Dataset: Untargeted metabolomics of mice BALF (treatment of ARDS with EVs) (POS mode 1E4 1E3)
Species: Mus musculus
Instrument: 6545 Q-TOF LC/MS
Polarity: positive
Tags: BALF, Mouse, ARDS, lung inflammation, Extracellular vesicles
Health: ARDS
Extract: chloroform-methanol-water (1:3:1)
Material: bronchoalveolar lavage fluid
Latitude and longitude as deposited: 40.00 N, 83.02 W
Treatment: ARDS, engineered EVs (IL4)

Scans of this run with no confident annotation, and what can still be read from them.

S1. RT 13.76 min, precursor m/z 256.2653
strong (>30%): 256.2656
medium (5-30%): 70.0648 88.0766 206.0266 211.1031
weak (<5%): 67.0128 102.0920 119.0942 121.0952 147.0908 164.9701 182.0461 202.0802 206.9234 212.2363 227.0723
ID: No annotation.

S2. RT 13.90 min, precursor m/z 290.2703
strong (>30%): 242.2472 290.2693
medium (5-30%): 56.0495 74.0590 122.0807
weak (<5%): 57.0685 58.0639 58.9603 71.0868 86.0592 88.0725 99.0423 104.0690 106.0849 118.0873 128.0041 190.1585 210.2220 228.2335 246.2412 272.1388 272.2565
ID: Candidate ion formulas, none certain: C16H36NO3+ 0.73. If right, neutral C16H35NO3, [M+H]+. If C16H36NO3+: assigned ions: 242.2472 C15H32NO+, 228.2335 C14H30NO+, 122.0807 C4H12NO3+, 118.0873 C5H12NO2+, 56.0495 C3H6N+.

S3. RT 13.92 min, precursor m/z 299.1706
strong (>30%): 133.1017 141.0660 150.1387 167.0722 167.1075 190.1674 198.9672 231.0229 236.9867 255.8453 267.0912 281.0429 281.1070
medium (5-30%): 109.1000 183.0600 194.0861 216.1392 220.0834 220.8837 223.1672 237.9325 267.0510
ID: Not annotated.

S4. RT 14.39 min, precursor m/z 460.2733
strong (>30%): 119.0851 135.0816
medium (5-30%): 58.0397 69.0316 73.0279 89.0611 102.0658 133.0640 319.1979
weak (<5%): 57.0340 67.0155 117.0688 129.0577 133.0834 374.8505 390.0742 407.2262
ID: No annotation.

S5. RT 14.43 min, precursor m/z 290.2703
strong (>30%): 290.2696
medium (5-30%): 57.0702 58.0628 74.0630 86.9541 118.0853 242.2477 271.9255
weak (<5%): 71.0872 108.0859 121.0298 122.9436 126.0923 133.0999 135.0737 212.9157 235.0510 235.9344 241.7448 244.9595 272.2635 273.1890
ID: Ion formula C16H36NO3+; adduct and structure open.

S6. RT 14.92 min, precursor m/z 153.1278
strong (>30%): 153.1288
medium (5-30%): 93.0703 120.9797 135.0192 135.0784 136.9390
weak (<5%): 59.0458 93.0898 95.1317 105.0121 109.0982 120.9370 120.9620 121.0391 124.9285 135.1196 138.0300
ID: Ion C10H17O+, likely [M+H]+ of C10H16O; structure open.

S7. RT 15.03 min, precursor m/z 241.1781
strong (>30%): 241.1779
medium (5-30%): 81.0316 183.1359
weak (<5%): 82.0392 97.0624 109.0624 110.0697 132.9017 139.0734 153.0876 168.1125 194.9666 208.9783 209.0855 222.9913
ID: Candidate ion formulas, none certain: C12H26NaO3+ 0.12.

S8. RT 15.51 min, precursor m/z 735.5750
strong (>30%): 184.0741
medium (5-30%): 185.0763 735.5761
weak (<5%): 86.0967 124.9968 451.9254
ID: Candidate ion formulas, none certain: C39H79N2O10+ 0.37.

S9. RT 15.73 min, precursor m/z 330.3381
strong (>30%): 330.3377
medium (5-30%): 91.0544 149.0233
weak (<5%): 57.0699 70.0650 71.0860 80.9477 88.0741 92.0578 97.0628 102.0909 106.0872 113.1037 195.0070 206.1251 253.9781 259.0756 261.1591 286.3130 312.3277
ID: Not annotated.

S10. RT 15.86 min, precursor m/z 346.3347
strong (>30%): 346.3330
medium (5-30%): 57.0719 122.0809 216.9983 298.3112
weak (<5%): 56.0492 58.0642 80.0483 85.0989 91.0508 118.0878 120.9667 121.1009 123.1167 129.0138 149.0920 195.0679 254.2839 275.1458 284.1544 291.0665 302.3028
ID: Not annotated.

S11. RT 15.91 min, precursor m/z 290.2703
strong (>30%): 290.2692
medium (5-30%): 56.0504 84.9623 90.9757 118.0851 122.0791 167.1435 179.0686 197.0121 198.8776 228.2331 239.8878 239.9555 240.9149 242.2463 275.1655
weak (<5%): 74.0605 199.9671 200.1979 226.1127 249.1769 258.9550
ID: Ion formula probably C16H36NO3+. This scan alone may not settle the call.

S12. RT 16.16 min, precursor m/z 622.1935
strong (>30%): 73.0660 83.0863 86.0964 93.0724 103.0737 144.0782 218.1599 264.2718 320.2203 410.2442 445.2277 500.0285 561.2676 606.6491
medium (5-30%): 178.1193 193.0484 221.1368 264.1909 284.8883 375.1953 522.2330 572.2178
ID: No confident match or formula.

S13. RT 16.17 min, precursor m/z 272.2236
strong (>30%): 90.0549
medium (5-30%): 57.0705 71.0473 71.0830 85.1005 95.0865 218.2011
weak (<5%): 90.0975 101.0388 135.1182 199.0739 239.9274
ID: Ion C15H30NO3+, likely [M+H]+ of C15H29NO3; structure open. This scan alone may not settle the call. Confidence 0.77.
Assigned peaks: 95.0865: C7H11+; 90.0549: C3H8NO2+; 85.1005: C6H13+; 57.0705: C4H9+
Ranked candidates for C15H29NO3 [M+H]+: 2-(dodecanoylamino)propanoic acid, CCCCCCCCCCCC(=O)NC(C)C(=O)O, p=0.30; N-Dodecanoyl-N-methylglycine, CCCCCCCCCCCC(=O)N(C)CC(=O)O, p=0.09; not listed, p=0.61

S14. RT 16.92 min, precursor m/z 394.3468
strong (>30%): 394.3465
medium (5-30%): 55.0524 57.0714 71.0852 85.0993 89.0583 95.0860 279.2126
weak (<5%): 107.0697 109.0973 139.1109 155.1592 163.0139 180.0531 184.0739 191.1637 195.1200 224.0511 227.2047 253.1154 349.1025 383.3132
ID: Unknown.

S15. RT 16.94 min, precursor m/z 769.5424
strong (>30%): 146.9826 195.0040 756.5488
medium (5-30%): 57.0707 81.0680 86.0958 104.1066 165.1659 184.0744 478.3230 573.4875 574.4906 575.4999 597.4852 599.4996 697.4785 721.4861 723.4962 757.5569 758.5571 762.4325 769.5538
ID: No confident match or formula.

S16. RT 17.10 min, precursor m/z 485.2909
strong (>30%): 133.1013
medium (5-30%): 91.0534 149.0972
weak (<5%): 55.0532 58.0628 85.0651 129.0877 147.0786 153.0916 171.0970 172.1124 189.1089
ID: Tentatively CCCc1ccc(C2OC(C(O)CO)C3OC(c4ccc(CCC)cc4)OC(CCC)C3O2)cc1 or a related isomer (C29H40O6, [M+H]+). Another ion of the same compound would help confirm this. Confidence 0.55.
Assigned peaks: 153.0916: C9H13O2+; 149.0972: C10H13O+; 133.1013: C10H13+; 91.0534: C7H7+

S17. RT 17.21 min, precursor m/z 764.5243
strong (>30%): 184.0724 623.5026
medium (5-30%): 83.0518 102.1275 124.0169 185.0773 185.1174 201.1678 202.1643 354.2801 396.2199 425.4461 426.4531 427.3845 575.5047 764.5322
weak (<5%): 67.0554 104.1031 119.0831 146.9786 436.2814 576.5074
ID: Ion formula C43H75NO8P+; adduct and structure open.

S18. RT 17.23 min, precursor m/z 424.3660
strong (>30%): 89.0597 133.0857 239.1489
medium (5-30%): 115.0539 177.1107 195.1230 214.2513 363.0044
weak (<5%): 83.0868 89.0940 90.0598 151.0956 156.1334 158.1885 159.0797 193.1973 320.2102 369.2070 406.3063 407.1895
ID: Likely Laureth-5, CCCCCCCCCCCCOCCOCCOCCOCCOCCO or a close isomer (C22H46O6, [M+NH4]+). Confidence 0.76.
Assigned peaks: 239.1489: C10H23O6+; 195.1230: C8H19O5+; 115.0539: C9H7+
Ranked candidates for C22H46O6 [M+NH4]+: Laureth-5, CCCCCCCCCCCCOCCOCCOCCOCCOCCO, p=0.48; CCCCCCCCCCC(C)OCCOCCOCCOCCOCCO, p=0.17; CCCCCCCCCC(CC)OCCOCCOCCOCCOCCO, p=0.09; CCCCCCCC(CCCC)OCCOCCOCCOCCOCCO, p=0.04; not listed, p=0.22

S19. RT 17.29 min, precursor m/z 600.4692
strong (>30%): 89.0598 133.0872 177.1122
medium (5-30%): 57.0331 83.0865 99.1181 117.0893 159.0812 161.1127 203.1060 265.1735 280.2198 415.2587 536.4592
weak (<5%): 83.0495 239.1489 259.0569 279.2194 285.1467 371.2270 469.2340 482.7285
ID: Ion formula C30H66NO10+; adduct and structure open. This scan alone may not settle the call.

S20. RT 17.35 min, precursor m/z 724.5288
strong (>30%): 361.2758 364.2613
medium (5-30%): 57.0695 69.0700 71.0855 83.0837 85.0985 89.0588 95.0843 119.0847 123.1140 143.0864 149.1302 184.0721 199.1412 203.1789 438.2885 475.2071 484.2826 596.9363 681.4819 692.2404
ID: Ion C41H75NO7P+, likely [M+H]+ of C41H74NO7P; structure open. Likely class: Glycerophospholipids. Confidence 0.81.
Assigned peaks: 484.2826: C25H43NO6P+; 364.2613: C18H39NO4P+; 361.2758: C23H37O3+; 203.1789: C15H23+; 143.0864: C11H11+; 119.0847: C9H11+; 71.0855: C5H11+; 69.0700: C5H9+; 57.0695: C4H9+

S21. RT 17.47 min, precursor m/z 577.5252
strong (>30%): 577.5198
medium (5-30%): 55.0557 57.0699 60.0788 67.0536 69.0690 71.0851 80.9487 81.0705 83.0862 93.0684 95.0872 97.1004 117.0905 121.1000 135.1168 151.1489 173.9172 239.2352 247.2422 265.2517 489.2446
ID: Unassigned.

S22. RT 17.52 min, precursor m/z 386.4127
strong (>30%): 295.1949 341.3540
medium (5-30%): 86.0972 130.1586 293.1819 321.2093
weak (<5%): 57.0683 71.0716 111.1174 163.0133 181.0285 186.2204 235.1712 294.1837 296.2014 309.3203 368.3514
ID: Precursor loses C2H7N to 341.3540.
